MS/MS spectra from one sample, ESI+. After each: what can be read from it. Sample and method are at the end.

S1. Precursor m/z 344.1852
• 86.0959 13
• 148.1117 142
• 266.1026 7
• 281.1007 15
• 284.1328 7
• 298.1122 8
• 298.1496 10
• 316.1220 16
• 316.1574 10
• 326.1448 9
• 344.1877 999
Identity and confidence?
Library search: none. Tentative formulas, best first: C20H26NO4+, score 0.65. If C20H26NO4+: fragments: 148.1117 C10H14N+, 86.0959 C5H12N+. It comes off at 3.8 min.

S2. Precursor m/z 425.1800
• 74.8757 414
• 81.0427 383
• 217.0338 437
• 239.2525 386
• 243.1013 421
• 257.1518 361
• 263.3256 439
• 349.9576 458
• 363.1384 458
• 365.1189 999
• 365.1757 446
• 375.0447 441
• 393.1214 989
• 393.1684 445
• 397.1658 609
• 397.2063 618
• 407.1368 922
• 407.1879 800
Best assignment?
Tentative composition C21H29O9+. This scan alone may not settle the call. It comes off at 5.0 min.

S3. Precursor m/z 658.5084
• 57.0701 78 (C4H9+)
• 71.0850 167 (C5H11+)
• 73.0648 46 (C4H9O+)
• 85.1006 134 (C6H13+)
• 87.0436 197 (C4H7O2+)
• 89.0591 999 (C4H9O2+)
• 97.1010 43 (C7H13+)
• 99.1162 33
• 107.0695 76 (C4H11O3+)
• 111.1163 31
• 117.0904 106 (C6H13O2+)
• 130.0858 68
• 131.0699 34
• 133.0853 838 (C6H13O3+)
• 177.1116 227 (C8H17O4+)
Identity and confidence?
[M+NH4]+ of C33H68O11; a weak lead is C13-Alcohol-10-ethoxylate, CCCCCCCCCCCCCOCCOCCOCCOCCOCCOCCOCCOCCOCCOCCO or something close to it. Confidence 0.52. It comes off at 10.5 min.
Candidates for C33H68O11 [M+NH4]+, with the chance of each: C13-Alcohol-10-ethoxylate, CCCCCCCCCCCCCOCCOCCOCCOCCOCCOCCOCCOCCOCCOCCO (41%); CC(C)CCCCCCCCCCOCCOCCOCCOCCOCCOCCOCCOCCOCCOCCO (5%); something else (54%)

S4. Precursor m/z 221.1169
• 85.0280 130 (C4H5O2+)
• 133.1003 23 (C10H13+)
• 137.0593 42 (C8H9O2+)
• 161.0958 72 (C11H13O+)
• 165.0542 146 (C9H9O3+)
• 173.0379 24
• 175.1112 255 (C12H15O+)
• 185.0373 21
• 187.0532 43
• 191.0481 25
• 193.1218 75 (C12H17O2+)
• 197.0380 45
• 201.0330 52
• 203.1059 81 (C13H15O2+)
• 206.1091 24
• 211.0535 76
• 215.0487 115
• 221.1176 999 (precursor)
Annotation?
Likely formula C13H16O3 ([M+H]+, ion C13H17O3+). Confidence 0.80. It comes off at 9.5 min.

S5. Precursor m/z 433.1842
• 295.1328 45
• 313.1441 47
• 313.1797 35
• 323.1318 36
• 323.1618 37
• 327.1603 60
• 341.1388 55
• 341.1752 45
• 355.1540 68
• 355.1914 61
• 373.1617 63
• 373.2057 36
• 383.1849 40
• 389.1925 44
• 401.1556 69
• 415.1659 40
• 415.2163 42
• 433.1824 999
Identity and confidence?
Tentative composition C23H29O8+. This scan alone may not settle the call. It comes off at 7.6 min.

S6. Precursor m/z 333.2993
• 57.0696 95 (C4H9+)
• 71.0851 223 (C5H11+)
• 85.1008 198 (C6H13+)
• 89.0592 999
• 107.0698 134 (C4H11O3+)
• 130.0858 70
• 133.0856 250
• 151.0960 384 (C6H15O4+)
Best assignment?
[M+H]+ of C19H40O4; a weak lead is 2-[2-(2-tridecoxyethoxy)ethoxy]ethanol, CCCCCCCCCCCCCOCCOCCOCCO or something close to it. Confidence 0.64. It comes off at 10.6 min.
Candidates for C19H40O4 [M+H]+, with the chance of each: 2-[2-(2-tridecoxyethoxy)ethoxy]ethanol, CCCCCCCCCCCCCOCCOCCOCCO (64%); 2-[2-[2-(11-methyldodecoxy)ethoxy]ethoxy]ethanol, CC(C)CCCCCCCCCCOCCOCCOCCO (4%); something else (32%)

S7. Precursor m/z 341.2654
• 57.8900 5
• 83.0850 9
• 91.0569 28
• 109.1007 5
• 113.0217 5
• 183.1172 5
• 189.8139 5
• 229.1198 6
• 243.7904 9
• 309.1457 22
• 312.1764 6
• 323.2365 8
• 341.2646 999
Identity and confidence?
The ion is C18H38NaO4+. Another ion of the same compound would help confirm this. It comes off at 11.0 min.

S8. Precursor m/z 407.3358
• 57.0173 30
• 57.0702 72 (C4H9+)
• 71.0851 171 (C5H11+)
• 85.1006 165 (C6H13+)
• 89.0592 999
• 107.0701 91 (C4H11O3+)
• 111.0136 31
• 113.1326 34
• 130.0860 64
• 133.0855 581
• 151.0968 31
• 177.1125 94
• 182.1839 30
• 239.1496 75
• 377.6922 32
Annotation?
[M+H]+ of C22H46O6; probably Laureth-5, CCCCCCCCCCCCOCCOCCOCCOCCOCCO or a near isomer. Confidence 0.75. It comes off at 10.3 min.
Candidates for C22H46O6 [M+H]+, with the chance of each: Laureth-5, CCCCCCCCCCCCOCCOCCOCCOCCOCCO (48%); CCCCCCCCC(C)CCOCCOCCOCCOCCOCCO (4%); CCCCCCC(C)CCCCOCCOCCOCCOCCOCCO (3%); something else (45%)

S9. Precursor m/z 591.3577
• 79.9180 48
• 87.0433 111 (C4H7O2+)
• 89.0592 999 (C4H9O2+)
• 95.0475 76
• 131.0694 52 (C6H11O3+)
• 133.0853 704 (C6H13O3+)
• 160.1774 47
• 165.0530 49 (C9H9O3+)
• 177.1108 128 (C8H17O4+)
• 361.6913 49
• 449.1572 66
• 489.5974 52
• 513.1938 48
• 514.3976 48
• 527.1821 100
• 544.5079 47
• 559.2114 52
• 573.2068 160
What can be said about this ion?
[M+H]+ of C26H54O14; best candidate, uncertain: HO-PEG13-OH, OCCOCCOCCOCCOCCOCCOCCOCCOCCOCCOCCOCCOCCO. Another ion of the same compound would help confirm this. Confidence 0.57. It comes off at 4.1 min.

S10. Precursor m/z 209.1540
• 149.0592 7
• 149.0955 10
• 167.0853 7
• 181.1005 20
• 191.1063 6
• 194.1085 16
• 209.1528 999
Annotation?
Tentative composition C13H21O2+. This scan alone may not settle the call. It comes off at 8.1 min.

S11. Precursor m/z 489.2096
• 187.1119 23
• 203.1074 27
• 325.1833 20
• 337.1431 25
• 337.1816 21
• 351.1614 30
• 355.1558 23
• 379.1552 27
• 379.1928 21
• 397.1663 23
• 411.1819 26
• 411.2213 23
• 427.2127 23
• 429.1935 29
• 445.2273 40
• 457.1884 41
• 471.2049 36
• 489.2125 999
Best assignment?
Tentative composition C26H33O9+. This scan alone may not settle the call. It comes off at 7.8 min.

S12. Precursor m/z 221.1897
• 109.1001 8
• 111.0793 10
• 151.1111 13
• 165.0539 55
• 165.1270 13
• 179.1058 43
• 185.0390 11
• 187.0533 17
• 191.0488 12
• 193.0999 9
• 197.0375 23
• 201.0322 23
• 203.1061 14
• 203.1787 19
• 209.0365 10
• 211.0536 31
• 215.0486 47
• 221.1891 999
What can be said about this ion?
Likely formula C15H24O ([M+H]+, ion C15H25O+). It comes off at 10.0 min.

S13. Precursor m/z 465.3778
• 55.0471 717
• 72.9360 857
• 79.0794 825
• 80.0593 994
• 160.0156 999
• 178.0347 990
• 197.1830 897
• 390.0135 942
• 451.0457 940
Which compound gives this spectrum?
The ion is C25H53O7+. Another ion of the same compound would help confirm this. It comes off at 10.6 min.

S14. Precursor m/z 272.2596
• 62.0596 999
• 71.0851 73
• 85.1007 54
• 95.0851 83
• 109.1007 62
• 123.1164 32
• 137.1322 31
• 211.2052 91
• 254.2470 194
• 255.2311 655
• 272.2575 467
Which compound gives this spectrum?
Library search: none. No confident formula. Small ions: 85.1007 C6H13+, 71.0851 C5H11+, 62.0596 C2H8NO+. It comes off at 9.7 min.

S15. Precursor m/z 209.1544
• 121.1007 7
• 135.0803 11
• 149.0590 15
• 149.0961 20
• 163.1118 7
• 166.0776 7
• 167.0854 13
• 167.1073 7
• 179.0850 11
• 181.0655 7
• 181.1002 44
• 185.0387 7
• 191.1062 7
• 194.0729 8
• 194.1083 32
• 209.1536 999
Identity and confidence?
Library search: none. No confident formula. Precursor loses C3H6 to 167.1073, C2H6O to 163.1118. Small ions: 135.0803 C9H11O+, 121.1007 C9H13+. It comes off at 8.8 min.

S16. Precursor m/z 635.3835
• 87.0432 111 (C4H7O2+)
• 89.0592 999 (C4H9O2+ (piece *CCOCCO))
• 130.0858 31
• 133.0854 726 (C6H13O3+ (piece *CCOCCOCCO))
• 177.1117 77 (C8H17O4+ (piece *CCOCCOCCOCCO))
• 307.8765 32
What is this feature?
Likely HO-PEG14-OH, OCCOCCOCCOCCOCCOCCOCCOCCOCCOCCOCCOCCOCCOCCO (C28H58O15, [M+H]+). Confidence 0.81. It comes off at 4.2 min.
Candidates for C28H58O15 [M+H]+, with the chance of each: HO-PEG14-OH, OCCOCCOCCOCCOCCOCCOCCOCCOCCOCCOCCOCCOCCOCCO (81%); something else (19%)

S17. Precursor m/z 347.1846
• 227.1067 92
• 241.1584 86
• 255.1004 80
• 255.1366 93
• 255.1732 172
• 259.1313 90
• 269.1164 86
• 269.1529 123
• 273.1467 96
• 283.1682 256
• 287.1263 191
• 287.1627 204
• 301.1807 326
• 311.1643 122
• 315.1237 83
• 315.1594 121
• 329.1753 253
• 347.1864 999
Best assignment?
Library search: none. No confident formula. Precursor loses C2H4O2 to 287.1627, CH2O2 + H2O to 283.1682. It comes off at 8.1 min.

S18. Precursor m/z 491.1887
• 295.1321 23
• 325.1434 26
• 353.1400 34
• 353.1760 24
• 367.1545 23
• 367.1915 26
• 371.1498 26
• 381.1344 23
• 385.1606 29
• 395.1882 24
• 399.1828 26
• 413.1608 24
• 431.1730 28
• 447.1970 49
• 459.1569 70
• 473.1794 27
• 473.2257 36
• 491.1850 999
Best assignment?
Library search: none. No confident formula. Precursor loses CO2 to 447.1970. It comes off at 7.0 min.

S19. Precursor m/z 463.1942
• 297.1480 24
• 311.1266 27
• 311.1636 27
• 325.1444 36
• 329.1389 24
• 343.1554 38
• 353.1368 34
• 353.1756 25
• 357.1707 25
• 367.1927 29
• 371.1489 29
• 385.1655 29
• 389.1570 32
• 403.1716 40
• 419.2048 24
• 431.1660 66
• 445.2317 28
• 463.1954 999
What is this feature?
The ion is C24H31O9+. This scan alone may not settle the call. It comes off at 7.6 min.

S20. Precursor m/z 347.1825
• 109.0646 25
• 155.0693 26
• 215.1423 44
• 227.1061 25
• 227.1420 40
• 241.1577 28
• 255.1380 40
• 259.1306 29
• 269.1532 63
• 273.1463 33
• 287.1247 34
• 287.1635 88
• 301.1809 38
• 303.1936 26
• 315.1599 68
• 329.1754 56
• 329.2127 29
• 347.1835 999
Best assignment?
Tentative composition C18H28NaO5+. It comes off at 8.8 min.

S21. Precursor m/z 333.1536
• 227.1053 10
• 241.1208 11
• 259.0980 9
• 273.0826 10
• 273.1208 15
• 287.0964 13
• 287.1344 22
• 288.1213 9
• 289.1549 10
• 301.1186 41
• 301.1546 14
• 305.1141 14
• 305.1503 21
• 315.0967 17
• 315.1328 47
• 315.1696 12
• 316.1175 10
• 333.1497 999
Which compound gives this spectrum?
Likely calcium adduct ion: CaC13H29N2O3S+. Confidence 0.63. It comes off at 3.4 min.

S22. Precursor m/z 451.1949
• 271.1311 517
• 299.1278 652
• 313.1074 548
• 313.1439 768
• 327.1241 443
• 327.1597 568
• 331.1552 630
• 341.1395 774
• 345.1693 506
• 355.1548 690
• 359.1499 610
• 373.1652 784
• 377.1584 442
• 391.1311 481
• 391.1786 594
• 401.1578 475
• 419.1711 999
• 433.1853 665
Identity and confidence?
Likely formula C23H30O9 ([M+H]+, ion C23H31O9+). It comes off at 6.8 min.

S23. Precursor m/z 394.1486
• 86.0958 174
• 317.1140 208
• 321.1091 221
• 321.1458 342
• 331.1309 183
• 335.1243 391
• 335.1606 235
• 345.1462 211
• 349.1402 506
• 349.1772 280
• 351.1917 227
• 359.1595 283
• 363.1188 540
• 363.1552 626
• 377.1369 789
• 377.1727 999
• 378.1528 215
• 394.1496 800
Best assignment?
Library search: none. No confident formula. Small ions: 86.0958 C5H12N+. Commonly read as 86.0958 (leucine or isoleucine immonium), though other structures fit. It comes off at 3.3 min.

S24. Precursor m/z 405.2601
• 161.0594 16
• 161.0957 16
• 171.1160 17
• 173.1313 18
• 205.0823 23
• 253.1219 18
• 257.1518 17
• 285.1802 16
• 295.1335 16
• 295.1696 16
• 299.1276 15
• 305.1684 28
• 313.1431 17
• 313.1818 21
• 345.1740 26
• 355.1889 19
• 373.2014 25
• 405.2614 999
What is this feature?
Tentative composition C22H38NaO5+. This scan alone may not settle the call. It comes off at 9.6 min.

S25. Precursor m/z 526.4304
• 57.0702 90 (C4H9+)
• 71.0851 156 (C5H11+)
• 73.0648 65 (C4H9O+)
• 83.0854 46 (C6H11+)
• 85.1008 130 (C6H13+)
• 87.0439 96 (C4H7O2+)
• 89.0592 999
• 97.1010 67 (C7H13+)
• 107.0701 65 (C4H11O3+)
• 111.1171 43 (C8H15+)
• 117.0908 83 (C6H13O2+)
• 127.1479 32
• 130.0860 83
• 133.0855 906
• 177.1115 226
• 271.2628 56 (C17H35O2+)
• 327.2031 52
• 425.0012 31
What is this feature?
[M+NH4]+ of C27H56O8; a weak lead is CCCCCCCCCCCCCOCCOCCOCCOCCOCCOCCOCCO or something close to it. Confidence 0.67. It comes off at 10.5 min.
Candidates for C27H56O8 [M+NH4]+, with the chance of each: CCCCCCCCCCCCCOCCOCCOCCOCCOCCOCCOCCO (67%); CC(C)CCCCCCCCCCOCCOCCOCCOCCOCCOCCOCCO (4%); something else (29%)

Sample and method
Source given for the study: environmental samples
Instrument: Q Exactive
Sample: material: deep seawater dissolved organic matter; setting: California Current Ecosystem, deep water (>500 m)
Data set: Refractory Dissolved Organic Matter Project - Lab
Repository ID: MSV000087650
